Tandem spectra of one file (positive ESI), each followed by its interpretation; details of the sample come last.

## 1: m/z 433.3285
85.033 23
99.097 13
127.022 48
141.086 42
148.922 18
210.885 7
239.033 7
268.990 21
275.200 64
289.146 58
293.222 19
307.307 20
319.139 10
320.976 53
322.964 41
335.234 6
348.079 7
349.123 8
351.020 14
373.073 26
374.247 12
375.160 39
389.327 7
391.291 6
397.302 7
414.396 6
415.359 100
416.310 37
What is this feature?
Best ion formula, uncertain: C27H45O4+. Some main peaks are unassigned, so the spectrum may be mixed. Retention time: 78.9 min.

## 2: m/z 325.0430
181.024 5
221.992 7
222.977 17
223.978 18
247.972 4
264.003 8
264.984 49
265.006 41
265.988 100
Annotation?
Probably not a sample metabolite as such: calcium adduct ion, CaC16H15NO2S+. (p = 0.63). Retention time: 78.8 min.

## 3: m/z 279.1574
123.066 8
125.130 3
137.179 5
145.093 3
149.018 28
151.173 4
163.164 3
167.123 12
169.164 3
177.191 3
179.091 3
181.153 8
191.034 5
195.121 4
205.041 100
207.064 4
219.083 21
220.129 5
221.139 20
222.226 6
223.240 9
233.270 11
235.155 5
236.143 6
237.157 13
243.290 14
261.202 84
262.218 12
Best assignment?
The ion is C16H23O4+. A better scan would help confirm this. Some main peaks are unassigned, so the spectrum may be mixed. Retention time: 78.9 min.

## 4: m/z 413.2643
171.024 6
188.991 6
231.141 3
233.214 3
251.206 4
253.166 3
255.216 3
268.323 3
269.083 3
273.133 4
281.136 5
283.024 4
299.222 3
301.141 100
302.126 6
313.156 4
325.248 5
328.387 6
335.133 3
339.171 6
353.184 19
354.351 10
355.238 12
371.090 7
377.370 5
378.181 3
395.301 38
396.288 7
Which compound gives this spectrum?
Best ion formula, uncertain: C24H38NaO4+. Likely class: Benzene and substituted derivatives. (p = 0.71). Retention time: 79.1 min.
Ranked candidates for C24H38O4 [M+Na]+: Diisooctyl phthalate, CC(C)CCCCCOC(=O)c1ccccc1C(=O)OCCCCCC(C)C: 0.07; Dioctyl Phthalate, CCCCCCCCOC(=O)c1ccccc1C(=O)OCCCCCCCC: 0.06; something else: 0.87
Assigned peaks: 301.141 C16H22NaO4+

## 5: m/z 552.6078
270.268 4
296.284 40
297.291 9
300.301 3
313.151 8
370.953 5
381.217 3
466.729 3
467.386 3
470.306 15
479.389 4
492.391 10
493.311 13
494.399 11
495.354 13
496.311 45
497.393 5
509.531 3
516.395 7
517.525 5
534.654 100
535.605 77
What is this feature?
Best ion formula, uncertain: C37H78NO+. A better scan would help confirm this. Retention time: 78.8 min.

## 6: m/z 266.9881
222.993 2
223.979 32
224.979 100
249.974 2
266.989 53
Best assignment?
Likely inorganic or metal-containing ion. (p = 0.80). Retention time: 79.3 min.

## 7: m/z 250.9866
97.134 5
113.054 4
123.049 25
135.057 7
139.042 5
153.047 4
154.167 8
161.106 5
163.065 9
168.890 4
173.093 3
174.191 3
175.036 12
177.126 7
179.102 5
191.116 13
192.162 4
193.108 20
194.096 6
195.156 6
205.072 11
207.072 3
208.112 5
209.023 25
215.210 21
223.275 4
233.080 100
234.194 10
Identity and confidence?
Likely inorganic or metal-containing ion. A better scan would help confirm this. (p = 0.78). Retention time: 78.8 min.

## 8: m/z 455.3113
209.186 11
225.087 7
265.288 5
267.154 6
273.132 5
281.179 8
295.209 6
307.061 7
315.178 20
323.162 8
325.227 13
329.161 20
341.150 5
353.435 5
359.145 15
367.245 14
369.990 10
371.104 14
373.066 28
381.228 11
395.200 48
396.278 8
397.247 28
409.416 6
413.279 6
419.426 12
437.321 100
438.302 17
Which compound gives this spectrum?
Best ion formula, uncertain: C27H44NaO4+. Another ion of the same compound would help confirm this. Retention time: 79.5 min.

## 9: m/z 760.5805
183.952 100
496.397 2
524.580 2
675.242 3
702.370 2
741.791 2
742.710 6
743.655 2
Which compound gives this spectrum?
The ion is C42H83NO8P+. A better scan would help confirm this. Some main peaks are unassigned, so the spectrum may be mixed. Retention time: 79.3 min.

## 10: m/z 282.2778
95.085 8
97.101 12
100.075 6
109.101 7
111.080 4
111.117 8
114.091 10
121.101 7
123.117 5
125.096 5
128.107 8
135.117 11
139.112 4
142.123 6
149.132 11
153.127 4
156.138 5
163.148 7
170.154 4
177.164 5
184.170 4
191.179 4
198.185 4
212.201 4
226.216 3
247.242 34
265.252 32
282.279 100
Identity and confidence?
A weak lead: FA 18:1 amide, C18H35NO, [M+H]+. (p = 0.61). Retention time: 79.3 min.
Assigned peaks: 95.085 C7H11+; 97.101 C7H13+; 100.075 C5H10NO+; 109.101 C8H13+; 111.080 C7H11O+; 111.117 C8H15+; 114.091 C6H12NO+; 121.101 C9H13+; 123.117 C9H15+; 125.096 C8H13O+; 128.107 C7H14NO+; 135.117 C10H15+; 139.112 C9H15O+; 142.123 C8H16NO+; 149.132 C11H17+; 153.127 C10H17O+; 156.138 C9H18NO+; 170.154 C10H20NO+; 184.170 C11H22NO+ (C7H14 lost); 198.185 C12H24NO+ (C6H12 lost); 212.201 C13H26NO+ (C5H10 lost); 226.216 C14H28NO+ (C4H8 lost); 247.242 C18H31+ (H2O + NH3 lost); 265.252 C18H33O+ (NH3 lost); 282.279 C18H36NO+ precursor

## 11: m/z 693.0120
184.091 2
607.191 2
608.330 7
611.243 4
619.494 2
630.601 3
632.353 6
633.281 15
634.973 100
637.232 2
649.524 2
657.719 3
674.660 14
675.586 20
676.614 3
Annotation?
Likely inorganic or metal-containing ion. A better scan would help confirm this. (p = 0.78). Retention time: 79.2 min.

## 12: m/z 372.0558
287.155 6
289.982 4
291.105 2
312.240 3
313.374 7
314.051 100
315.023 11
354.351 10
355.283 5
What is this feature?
Likely inorganic or metal-containing ion. A better scan would help confirm this. (p = 0.59). Retention time: 79.1 min.

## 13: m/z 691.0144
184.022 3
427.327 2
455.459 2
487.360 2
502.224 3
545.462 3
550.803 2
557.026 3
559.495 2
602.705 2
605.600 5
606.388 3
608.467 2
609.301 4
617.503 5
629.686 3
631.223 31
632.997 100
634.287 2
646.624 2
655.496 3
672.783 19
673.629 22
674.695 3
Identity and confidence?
Likely inorganic or metal-containing ion. A better scan would help confirm this. (p = 0.78). Retention time: 79.6 min.

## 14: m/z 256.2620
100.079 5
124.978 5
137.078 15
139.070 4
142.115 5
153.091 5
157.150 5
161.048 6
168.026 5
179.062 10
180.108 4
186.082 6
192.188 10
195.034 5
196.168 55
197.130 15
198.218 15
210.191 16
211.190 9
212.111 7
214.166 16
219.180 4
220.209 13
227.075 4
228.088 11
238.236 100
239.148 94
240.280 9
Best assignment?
Best ion formula, uncertain: C16H34NO+. A better scan would help confirm this. Some main peaks are unassigned, so the spectrum may be mixed. Retention time: 78.8 min.

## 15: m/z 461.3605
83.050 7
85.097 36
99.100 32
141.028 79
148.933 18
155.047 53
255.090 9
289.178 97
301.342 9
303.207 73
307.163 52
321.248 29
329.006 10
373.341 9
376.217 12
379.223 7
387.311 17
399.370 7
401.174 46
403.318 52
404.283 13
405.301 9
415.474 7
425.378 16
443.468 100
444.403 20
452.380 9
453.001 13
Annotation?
Best ion formula, uncertain: C29H49O4+. A better scan would help confirm this. Some main peaks are unassigned, so the spectrum may be mixed. Retention time: 79.0 min.

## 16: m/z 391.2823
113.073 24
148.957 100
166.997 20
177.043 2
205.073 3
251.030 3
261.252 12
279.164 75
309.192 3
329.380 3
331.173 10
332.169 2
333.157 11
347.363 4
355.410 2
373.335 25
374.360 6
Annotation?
Best ion formula, uncertain: C24H39O4+. Some main peaks are unassigned, so the spectrum may be mixed. Retention time: 79.4 min.

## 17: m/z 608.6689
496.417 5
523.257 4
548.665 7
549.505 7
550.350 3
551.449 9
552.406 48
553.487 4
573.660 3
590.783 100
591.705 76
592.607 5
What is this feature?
Likely inorganic or metal-containing ion. (p = 0.80). Retention time: 79.5 min.

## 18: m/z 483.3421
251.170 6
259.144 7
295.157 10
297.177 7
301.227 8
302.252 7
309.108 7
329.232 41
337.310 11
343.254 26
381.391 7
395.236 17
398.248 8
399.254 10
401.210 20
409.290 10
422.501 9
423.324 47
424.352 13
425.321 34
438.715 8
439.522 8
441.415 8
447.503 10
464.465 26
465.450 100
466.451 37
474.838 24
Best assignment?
Best ion formula, uncertain: C29H48NaO4+. A better scan would help confirm this. Retention time: 79.4 min.

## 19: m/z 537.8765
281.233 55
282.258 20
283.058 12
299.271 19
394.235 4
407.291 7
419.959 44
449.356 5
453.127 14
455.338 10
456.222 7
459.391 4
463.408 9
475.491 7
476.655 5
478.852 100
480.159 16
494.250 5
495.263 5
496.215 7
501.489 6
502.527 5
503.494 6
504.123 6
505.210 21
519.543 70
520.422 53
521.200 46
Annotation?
Likely inorganic or metal-containing ion. A better scan would help confirm this. (p = 0.78). Retention time: 79.3 min.

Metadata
Sample origin: Homo sapiens
Acquired on: LTQ Orbitrap Velos
Preparation in this study: MPLEx chloroform/methanol extraction; lipid (organic) phase dried and analysed by LC-MS/MS in positive mode on an LTQ Orbitrap Velos.
Sample metadata: material: Calu-3 2B4 cells; treatment: icMERS-CoV infection; method: lipidomics, positive mode; time: 12 hours
Dataset: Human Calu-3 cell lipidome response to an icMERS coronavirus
